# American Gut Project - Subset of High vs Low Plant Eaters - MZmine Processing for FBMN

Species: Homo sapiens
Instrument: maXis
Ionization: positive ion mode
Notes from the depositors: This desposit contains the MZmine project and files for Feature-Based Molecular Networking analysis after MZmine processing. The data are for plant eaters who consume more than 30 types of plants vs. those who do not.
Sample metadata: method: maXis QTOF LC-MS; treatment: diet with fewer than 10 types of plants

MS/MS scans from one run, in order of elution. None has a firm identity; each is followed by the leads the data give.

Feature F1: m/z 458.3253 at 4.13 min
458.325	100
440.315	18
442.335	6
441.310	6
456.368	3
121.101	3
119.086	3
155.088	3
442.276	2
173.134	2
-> Losses from the precursor: H2O to 440.315. Peaks explained: 440.315 C28H42NO3+, 121.101 C9H13+, 119.086 C9H11+. Best ion formula, uncertain: C28H44NO4+.

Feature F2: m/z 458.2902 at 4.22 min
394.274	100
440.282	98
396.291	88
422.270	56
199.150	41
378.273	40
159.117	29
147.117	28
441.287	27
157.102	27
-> Losses from the precursor: CH2O2 + H2O to 394.274. Best ion formula, uncertain: C27H40NO5+.

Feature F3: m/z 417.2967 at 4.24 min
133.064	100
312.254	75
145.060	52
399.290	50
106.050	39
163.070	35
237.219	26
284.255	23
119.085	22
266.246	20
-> Low-mass fragments fit 145.060 C5H9N2O3+, 119.085 C9H11+.

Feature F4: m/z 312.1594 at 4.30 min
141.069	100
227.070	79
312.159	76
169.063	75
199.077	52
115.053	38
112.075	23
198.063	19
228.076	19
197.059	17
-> [M+H]+ of C19H21NO3; best candidate, uncertain: Piperettine, O=C(C=CC=CC=Cc1ccc2c(c1)OCO2)N1CCCCC1. This scan alone may not settle the call.
Possible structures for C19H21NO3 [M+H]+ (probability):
Piperettine, O=C(C=CC=CC=Cc1ccc2c(c1)OCO2)N1CCCCC1 0.65
none of these 0.35

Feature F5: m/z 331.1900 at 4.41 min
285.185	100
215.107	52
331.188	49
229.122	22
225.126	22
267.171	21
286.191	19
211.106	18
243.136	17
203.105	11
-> Losses from the precursor: CH2O2 to 285.185. [M+H]+ of C20H26O4; best candidate, uncertain: Carnosol, CC(C)c1cc2c(c(O)c1O)C13CCCC(C)(C)C1CC2OC3=O.

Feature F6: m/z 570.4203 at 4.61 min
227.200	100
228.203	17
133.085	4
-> Peaks explained: 227.200 C14H27O2+, 133.085 C6H13O3+. [M+NH4]+ of C28H56O10; probably CCCCCCCCCCCC(=O)OCCOCCOCCOCCOCCOCCOCCOCCO or a near isomer. Class: Fatty Acyls.
Possible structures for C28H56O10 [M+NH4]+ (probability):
CCCCCCCCCCCC(=O)OCCOCCOCCOCCOCCOCCOCCOCCO 0.76
none of these 0.24

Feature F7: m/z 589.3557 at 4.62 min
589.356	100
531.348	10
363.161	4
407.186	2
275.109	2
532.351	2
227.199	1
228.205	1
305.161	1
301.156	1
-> Fragments: 531.348 C26H52NaO9+, 363.161 C14H28NaO9+, 275.109 C10H20NaO7+. [M+Na]+ of C28H54O11; probably CCCCCCCCCCCC(=O)OCCOCCOCCOCCOCCOCCOCCOCC(=O)O or a near isomer.
Possible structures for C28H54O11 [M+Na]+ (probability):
CCCCCCCCCCCC(=O)OCCOCCOCCOCCOCCOCCOCCOCC(=O)O 0.71
none of these 0.29

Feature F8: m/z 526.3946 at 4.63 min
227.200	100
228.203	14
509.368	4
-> Assigned ions: 509.368 C26H53O9+, 227.200 C14H27O2+. [M+NH4]+ of C26H52O9; probably CCCCCCCCCCCC(=O)OCCOCCOCCOCCOCCOCCOCCO or a near isomer. Class: Fatty Acyls.
Possible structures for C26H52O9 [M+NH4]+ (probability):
CCCCCCCCCCCC(=O)OCCOCCOCCOCCOCCOCCOCCO 0.73
none of these 0.27

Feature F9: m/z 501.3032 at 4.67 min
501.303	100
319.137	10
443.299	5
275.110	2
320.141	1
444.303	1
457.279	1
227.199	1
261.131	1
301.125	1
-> [M+Na]+ of C24H46O9; probably CCCCCCCCCCCC(=O)OCCOCCOCCOCCOCCOCC(=O)O or a near isomer. Class: Carboxylic acids and derivatives.
Possible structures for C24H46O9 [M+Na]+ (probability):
CCCCCCCCCCCC(=O)OCCOCCOCCOCCOCCOCC(=O)O 0.73
none of these 0.27

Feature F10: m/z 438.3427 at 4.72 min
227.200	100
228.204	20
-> [M+NH4]+ of C22H44O7; probably CCCCCCCCCCCC(=O)OCCOCCOCCOCCOCCO or a near isomer. Class: Fatty Acyls.
Possible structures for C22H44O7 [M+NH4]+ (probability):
CCCCCCCCCCCC(=O)OCCOCCOCCOCCOCCO 0.75
none of these 0.25

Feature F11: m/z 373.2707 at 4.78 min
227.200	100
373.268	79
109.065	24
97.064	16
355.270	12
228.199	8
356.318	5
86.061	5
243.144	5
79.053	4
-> Low-mass fragments fit 109.065 C7H9O+, 97.064 C6H9O+.

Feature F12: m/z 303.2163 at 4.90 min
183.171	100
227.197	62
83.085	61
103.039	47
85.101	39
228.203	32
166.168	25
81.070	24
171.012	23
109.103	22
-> Best ion formula, uncertain: C16H31O5+. This spectrum alone may not be enough to confirm it. Much of the strong signal is not assigned to this ion.

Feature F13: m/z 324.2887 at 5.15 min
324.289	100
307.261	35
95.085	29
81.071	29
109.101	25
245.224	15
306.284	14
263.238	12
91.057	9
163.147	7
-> Losses from the precursor: NH3 to 307.261. Best ion formula, uncertain: C20H38NO2+. This scan alone may not settle the call.

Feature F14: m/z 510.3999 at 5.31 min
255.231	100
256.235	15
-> Tentatively CCCCCCCCCCCCCC(=O)OCCOCCOCCOCCOCCOCCO or a related isomer (C26H52O8, [M+NH4]+). Class: Fatty Acyls.
Possible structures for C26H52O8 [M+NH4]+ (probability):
CCCCCCCCCCCCCC(=O)OCCOCCOCCOCCOCCOCCO 0.60
none of these 0.40

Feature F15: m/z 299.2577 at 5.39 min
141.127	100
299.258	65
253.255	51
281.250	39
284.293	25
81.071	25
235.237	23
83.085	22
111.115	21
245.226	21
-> Losses from the precursor: 3 H2O to 245.226. Main product ions: 245.226 C18H29+, 141.127 C9H17O+, 83.085 C6H11+. Composition C18H35O3+; not identified further.
